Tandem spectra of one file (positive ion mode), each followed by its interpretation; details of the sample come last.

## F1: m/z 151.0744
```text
151.074 = 100 C9H11O2+ precursor
107.084 = 74 C8H11+
91.051 = 11
133.062 = 8
110.972 = 7
109.064 = 7 C7H9O+
122.019 = 6
```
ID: C9H11O2+; most likely C9H10O2 as [M+H]+. No structure assigned. This scan alone may not settle the call. RT = 3.9 min.
Ranked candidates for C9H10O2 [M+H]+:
3,4-Dimethylbenzoic acid, Cc1ccc(C(=O)O)cc1C (0.17)
Hydrocinnamic acid, O=C(O)CCc1ccccc1 (0.07)
3,5-dimethylbenzoic acid, Cc1cc(C)cc(C(=O)O)c1 (0.06)
2,3-dimethylbenzoic acid, Cc1cccc(C(=O)O)c1C (0.05)
2,4-dimethylbenzoic acid, Cc1ccc(C(=O)O)c(C)c1 (0.04)
other (0.61)

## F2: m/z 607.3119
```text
180.101 = 100 C10H14NO2+
303.168 = 73 C17H23N2O3+
607.311 = 30 C33H43N4O7+ precursor
301.155 = 29
304.171 = 17
317.145 = 10
318.152 = 9 C14H24NO7+
482.224 = 9 C26H32N3O6+
181.105 = 8
347.157 = 7 C18H23N2O5+
179.092 = 7 C8H11N4O+
124.076 = 7 C7H10NO+
302.157 = 7
273.161 = 7 C21H21+
120.080 = 7 C8H10N+
136.074 = 7 C8H10NO+
259.143 = 7 C15H19N2O2+
182.075 = 6 C4H12N3O5+
287.138 = 5 C16H19N2O3+
530.283 = 5
126.089 = 5
525.239 = 5
89.059 = 5
484.288 = 5
232.121 = 4
567.833 = 4
483.241 = 4 C27H35N2O6+
587.290 = 4
605.241 = 4
257.164 = 4
484.241 = 4
603.832 = 4
122.060 = 3
285.173 = 3
90.060 = 3
172.121 = 3
```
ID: C33H43N4O7+; most likely C33H42N4O7 as [M+H]+. No structure assigned. RT = 3.9 min

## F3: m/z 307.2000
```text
182.116 = 100 C10H16NO2+
307.201 = 67 C17H27N2O3+ precursor
247.176 = 24
122.093 = 23
126.091 = 13 C7H12NO+
180.100 = 10 C10H14NO2+
164.106 = 8 C10H14NO+
183.124 = 8
248.182 = 7
289.182 = 6
123.094 = 4
305.233 = 4
233.065 = 4
290.198 = 3
121.990 = 3
135.122 = 3
165.109 = 3
291.226 = 3
```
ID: C17H27N2O3+; most likely C17H26N2O3 as [M+H]+. No structure assigned. RT = 3.9 min

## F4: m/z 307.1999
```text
182.116 = 100 C10H16NO2+
307.200 = 71 C17H27N2O3+ precursor
122.096 = 30 C8H12N+
247.178 = 23 C15H23N2O+
183.121 = 15
164.109 = 12
126.093 = 12
248.187 = 11
181.110 = 6
121.013 = 5
305.250 = 5
83.085 = 5 C6H11+
121.100 = 4 C9H13+
155.195 = 4
289.185 = 4
165.094 = 4
121.871 = 3
137.116 = 3
149.089 = 3
305.158 = 3
```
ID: C17H27N2O3+; most likely C17H26N2O3 as [M+H]+. No structure assigned. RT = 3.9 min

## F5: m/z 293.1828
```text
168.100 = 100 C9H14NO2+
108.078 = 14
150.089 = 14 C9H12NO+
83.089 = 12
169.103 = 12
293.180 = 11
122.100 = 10
212.982 = 8
235.992 = 8
147.096 = 7
109.091 = 7
117.074 = 7
165.979 = 7
121.097 = 6 C4H13N2O2+
243.073 = 6
113.133 = 6
151.111 = 6 C10H15O+
253.141 = 6
163.124 = 5
202.061 = 5
219.057 = 5
126.092 = 5
215.117 = 5 C13H15N2O+
217.019 = 5
192.078 = 5
275.165 = 5
291.129 = 5
101.058 = 5
167.981 = 5
219.075 = 4
```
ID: The ion is C16H25N2O3+. This scan alone may not settle the call. RT = 3.8 min

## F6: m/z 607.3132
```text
180.101 = 100 C10H14NO2+
303.165 = 62
317.151 = 23 C22H21O2+
607.308 = 21 C33H43N4O7+ precursor
304.172 = 19
301.152 = 17 C17H21N2O3+
166.085 = 9 C9H12NO2+
124.076 = 8
273.126 = 7 C20H17O+
293.189 = 7 C21H25O+
257.129 = 7 C20H17+
472.240 = 6 C25H34N3O6+
319.165 = 6
120.084 = 5
133.082 = 5
482.228 = 5
168.099 = 5
181.100 = 5 C14H13+
604.291 = 5
182.115 = 5 C10H16NO2+
251.833 = 4
287.129 = 4
182.073 = 4
589.410 = 4
412.172 = 4
475.788 = 4
232.128 = 3
255.149 = 3
274.080 = 3
284.185 = 3
294.181 = 3
426.241 = 3
599.230 = 3
190.121 = 3
199.098 = 3
241.135 = 3
```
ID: C33H43N4O7+; most likely C33H42N4O7 as [M+H]+. No structure assigned. RT = 3.9 min

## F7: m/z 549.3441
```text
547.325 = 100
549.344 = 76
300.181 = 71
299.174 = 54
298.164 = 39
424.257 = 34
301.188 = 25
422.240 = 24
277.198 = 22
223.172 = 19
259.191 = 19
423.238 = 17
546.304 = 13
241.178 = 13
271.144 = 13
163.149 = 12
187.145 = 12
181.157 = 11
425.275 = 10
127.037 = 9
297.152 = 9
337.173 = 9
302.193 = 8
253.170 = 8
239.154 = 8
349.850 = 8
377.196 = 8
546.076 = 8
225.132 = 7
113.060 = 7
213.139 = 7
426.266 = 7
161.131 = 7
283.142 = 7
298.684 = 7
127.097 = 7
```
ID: Fragments with one fitting formula: 161.131 C12H17+, 113.060 C6H9O2+. RT = 4.1 min

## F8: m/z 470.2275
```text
345.143 = 100
470.229 = 42 C25H32N3O6+ precursor
284.126 = 12 C17H18NO3+
346.148 = 12
468.304 = 11
180.100 = 10 C10H14NO2+
177.119 = 9
89.059 = 8
133.085 = 8
196.112 = 7 C14H14N+
299.140 = 7 C22H19O+
188.099 = 7
135.113 = 6 C5H15N2O2+
452.234 = 6
103.035 = 6
283.096 = 6 C17H15O4+
213.101 = 5 C13H13N2O+
295.000 = 5
426.218 = 5
165.069 = 5 C13H9+
254.138 = 5 C13H20NO4+
127.047 = 5
129.098 = 5
345.099 = 5
141.090 = 5 C8H13O2+
186.879 = 5
326.108 = 5 C17H16N3O4+
121.007 = 5
330.254 = 5
449.193 = 5
144.074 = 4 C5H10N3O2+
159.048 = 4
206.117 = 4 C12H16NO2+
262.087 = 4
355.137 = 4
147.068 = 4
```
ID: Best ion formula, uncertain: C25H32N3O6+. Another ion of the same compound would help confirm this. RT = 3.8 min

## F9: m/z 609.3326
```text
180.101 = 100 C10H14NO2+
303.168 = 71 C17H23N2O3+
301.156 = 33 C22H21O+
609.328 = 19 C38H45N2O5+ precursor
607.310 = 17
124.077 = 15
166.086 = 15
484.241 = 15 C31H34NO4+
181.108 = 14
287.136 = 11 C16H19N2O3+
168.100 = 10 C9H14NO2+
302.161 = 10
303.131 = 9 C16H19N2O4+
344.170 = 9
304.166 = 9 C21H22NO+
120.079 = 7 C8H10N+
273.156 = 7 C16H21N2O2+
242.141 = 7
319.160 = 6 C17H23N2O4+
439.234 = 6 C29H31N2O2+
315.135 = 6 C22H19O2+
306.193 = 6
592.352 = 6
182.080 = 6 C9H12NO3+
255.834 = 5
522.234 = 5
236.118 = 5
133.081 = 5
265.171 = 5
380.206 = 5
225.068 = 5
254.141 = 5
439.185 = 5 C29H27O4+
589.308 = 5
130.047 = 5
412.250 = 5
```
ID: Best ion formula, uncertain: C38H45N2O5+. This scan alone may not settle the call. RT = 3.9 min.
Ranked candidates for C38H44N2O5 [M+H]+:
Cc1cccc(C)c1OCC(=O)NC(Cc1ccccc1)CC(O)C(Cc1ccccc1)NC(=O)COc1c(C)cccc1C (0.27)
other (0.73)

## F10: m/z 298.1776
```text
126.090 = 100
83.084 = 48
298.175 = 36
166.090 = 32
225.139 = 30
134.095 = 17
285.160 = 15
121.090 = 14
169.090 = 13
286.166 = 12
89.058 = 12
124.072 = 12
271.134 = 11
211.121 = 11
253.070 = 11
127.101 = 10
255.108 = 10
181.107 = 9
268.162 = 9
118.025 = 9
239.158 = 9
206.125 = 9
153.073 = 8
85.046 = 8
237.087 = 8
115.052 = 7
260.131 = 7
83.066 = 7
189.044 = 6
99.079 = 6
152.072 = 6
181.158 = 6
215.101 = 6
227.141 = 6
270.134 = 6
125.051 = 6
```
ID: Fragments with one fitting formula: 89.058 C4H9O2+, 83.084 C6H11+. RT = 3.8 min

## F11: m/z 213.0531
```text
213.053 = 100 C13H9O3+ precursor
141.069 = 16 C11H9+
169.063 = 13 C12H9O+
142.069 = 4
168.055 = 2
115.050 = 2
195.139 = 2
128.065 = 2
181.037 = 1
116.057 = 1
157.063 = 1 C11H9O+
161.012 = 1
189.023 = 1
95.084 = 1
167.046 = 1
152.063 = 1
```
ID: Tentatively urolithin B, O=c1oc2cc(O)ccc2c2ccccc12 or a related isomer (C13H8O3, [M+H]+). This scan alone may not settle the call. RT = 4.1 min.
Ranked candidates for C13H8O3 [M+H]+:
urolithin B, O=c1oc2cc(O)ccc2c2ccccc12 (0.31)
4H-benzo[g]isochromene-1,3-dione, O=C1Cc2cc3ccccc3cc2C(=O)O1 (0.03)
5-(2-phenylethynyl)furan-2-carboxylic acid, O=C(O)c1ccc(C#Cc2ccccc2)o1 (0.03)
other (0.63)

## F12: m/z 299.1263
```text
107.048 = 100 C7H7O+
133.064 = 74 C9H9O+
281.117 = 55 C18H17O3+
282.116 = 31
126.090 = 20
263.103 = 19 C18H15O2+
108.054 = 17
149.058 = 16 C9H9O2+
235.113 = 13
279.056 = 12
121.066 = 11
260.125 = 11
243.063 = 10 C14H11O4+
291.204 = 10
105.043 = 10
241.120 = 10 C16H17O2+
152.060 = 10
290.175 = 10
145.067 = 9
155.075 = 9
293.016 = 9
297.236 = 9
89.056 = 9
161.053 = 9
258.161 = 9
147.079 = 8 C10H11O+
297.158 = 8
245.087 = 8
230.030 = 7
275.260 = 7
170.997 = 7
215.143 = 7
229.052 = 7
264.068 = 7
161.091 = 6
159.111 = 6
```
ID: Likely Enterolactone, O=C1OCC(Cc2cccc(O)c2)C1Cc1cccc(O)c1 or a close isomer (C18H18O4, [M+H]+). RT = 4.0 min.
Ranked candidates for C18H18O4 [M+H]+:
Enterolactone, O=C1OCC(Cc2cccc(O)c2)C1Cc1cccc(O)c1 (0.36)
3,4-bis[(4-hydroxyphenyl)methyl]oxolan-2-one, O=C1OCC(Cc2ccc(O)cc2)C1Cc1ccc(O)cc1 (0.03)
other (0.61)

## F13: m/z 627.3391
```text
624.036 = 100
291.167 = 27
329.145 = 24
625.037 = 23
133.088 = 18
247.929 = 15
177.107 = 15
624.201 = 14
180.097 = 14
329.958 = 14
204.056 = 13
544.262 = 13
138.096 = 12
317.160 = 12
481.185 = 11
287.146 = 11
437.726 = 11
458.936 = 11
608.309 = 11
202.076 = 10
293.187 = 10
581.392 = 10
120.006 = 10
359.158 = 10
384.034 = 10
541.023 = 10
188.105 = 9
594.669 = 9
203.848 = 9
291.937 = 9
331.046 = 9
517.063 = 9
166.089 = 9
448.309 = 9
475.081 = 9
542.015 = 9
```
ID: Best ion formula, uncertain: C33H47N4O8+. This scan alone may not settle the call. Some main peaks are unassigned, so the spectrum may be mixed. RT = 3.9 min

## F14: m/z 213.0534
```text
213.054 = 100 C13H9O3+ precursor
141.069 = 14 C11H9+
169.063 = 11 C12H9O+
115.056 = 3
167.048 = 2 C12H7O+
128.062 = 2
142.069 = 1
170.072 = 1
195.058 = 1
152.059 = 1
190.035 = 1
167.137 = 1
168.060 = 1
125.992 = 1
79.053 = 1
157.062 = 1 C11H9O+
129.064 = 1
81.068 = 1
138.063 = 1
154.124 = 1
138.012 = 1
168.138 = 1
109.101 = 1
149.013 = 1
168.875 = 1
158.066 = 1
```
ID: Tentatively urolithin B, O=c1oc2cc(O)ccc2c2ccccc12 or a related isomer (C13H8O3, [M+H]+). This scan alone may not settle the call. RT = 4.1 min.
Ranked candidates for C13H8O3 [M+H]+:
urolithin B, O=c1oc2cc(O)ccc2c2ccccc12 (0.35)
4H-benzo[g]isochromene-1,3-dione, O=C1Cc2cc3ccccc3cc2C(=O)O1 (0.03)
5-(2-phenylethynyl)furan-2-carboxylic acid, O=C(O)c1ccc(C#Cc2ccccc2)o1 (0.03)
other (0.59)

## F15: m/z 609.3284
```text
180.101 = 100 C10H14NO2+
303.169 = 78 C17H23N2O3+
609.329 = 28 C33H45N4O7+ precursor
304.172 = 20
181.104 = 16
124.074 = 15 C7H10NO+
484.247 = 10 C31H34NO4+
164.068 = 8
607.307 = 7
301.155 = 7
485.251 = 6 C28H37O7+
482.221 = 4 C26H32N3O6+
133.080 = 4
287.136 = 4
305.180 = 3
```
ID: C33H45N4O7+; most likely C33H44N4O7 as [M+H]+. No structure assigned. Likely class: Tetrapyrroles and derivatives. RT = 3.9 min.
Ranked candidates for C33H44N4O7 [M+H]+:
CCC1=C(C)C(Cc2[nH]c(Cc3[nH]c(CC4NC(=O)C(C)=C4CCO)c(C)c3CCC(=O)O)c(CCC(=O)O)c2C)NC1=O (0.30)
CC=C1C(=O)NC(Cc2[nH]c(Cc3[nH]c(=CC4NC(=O)C(C)C4CC)c(=CO)c3CCC(=O)O)c(CCC(=O)O)c2C)C1C (0.04)
CCC1C(=O)NC(Cc2[nH]c(Cc3[nH]c(C=C4NC(=O)C(C)C4CC)c(C)c3CCC(=O)O)c(CCC(=O)O)c2C)C1=CO (0.04)
other (0.62)

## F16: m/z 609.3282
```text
180.101 = 100 C10H14NO2+
303.169 = 96 C17H23N2O3+
609.332 = 37
304.170 = 14
484.246 = 14 C31H34NO4+
607.318 = 11
164.069 = 10 C9H10NO2+
124.075 = 7 C7H10NO+
181.103 = 6
305.179 = 6 C12H25N4O5+
287.138 = 6 C16H19N2O3+
485.243 = 5 C30H33N2O4+
319.172 = 5
138.092 = 4
317.146 = 4
482.231 = 4
182.079 = 3
180.073 = 3
606.313 = 3
265.158 = 3
```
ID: C33H45N4O7+; most likely C33H44N4O7 as [M+H]+. No structure assigned. RT = 3.9 min.
Ranked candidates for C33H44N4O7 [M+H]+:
CCC1=C(C)C(Cc2[nH]c(Cc3[nH]c(CC4NC(=O)C(C)=C4CCO)c(C)c3CCC(=O)O)c(CCC(=O)O)c2C)NC1=O (0.30)
CC=C1C(=O)NC(Cc2[nH]c(Cc3[nH]c(=CC4NC(=O)C(C)C4CC)c(=CO)c3CCC(=O)O)c(CCC(=O)O)c2C)C1C (0.04)
CCC1C(=O)NC(Cc2[nH]c(Cc3[nH]c(C=C4NC(=O)C(C)C4CC)c(C)c3CCC(=O)O)c(CCC(=O)O)c2C)C1=CO (0.04)
other (0.62)

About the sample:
Source: Homo sapiens
Instrument: maXis impact HD
Sample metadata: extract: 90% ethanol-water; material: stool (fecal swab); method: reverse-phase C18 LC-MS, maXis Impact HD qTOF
Study: American Gut Phase 1 - Metabolomics
Keywords: human, stool, fecal, metabolome
Accession: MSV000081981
